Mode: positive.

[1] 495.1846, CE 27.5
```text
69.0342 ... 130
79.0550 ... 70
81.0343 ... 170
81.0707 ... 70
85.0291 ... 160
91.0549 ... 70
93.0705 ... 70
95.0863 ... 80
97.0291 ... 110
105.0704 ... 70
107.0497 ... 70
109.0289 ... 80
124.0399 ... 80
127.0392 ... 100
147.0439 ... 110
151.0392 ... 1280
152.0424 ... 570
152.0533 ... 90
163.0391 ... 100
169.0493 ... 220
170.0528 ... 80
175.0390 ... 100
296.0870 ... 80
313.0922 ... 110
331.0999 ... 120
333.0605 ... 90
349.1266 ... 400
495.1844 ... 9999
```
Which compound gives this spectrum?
Mass differences fit C6H10O4 to 349.1266. By mass alone: 127.0392 C6H7O3+, 124.0399 C6H6NO2+, 109.0289 C6H5O2+, 107.0497 C7H7O+, 105.0704 C8H9+, 97.0291 C5H5O2+, 95.0863 C7H11+, 93.0705 C7H9+, 91.0549 C7H7+, 85.0291 C4H5O2+, 79.0550 C6H7+, 69.0342 C4H5O+.

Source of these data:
Species named by the depositors: Zanthoxylum armatum
Mass spectrometer: Q Exactive
Dataset: Reference metabolome of Zanthoxylum armatum, several tissues, redundant spectra removed
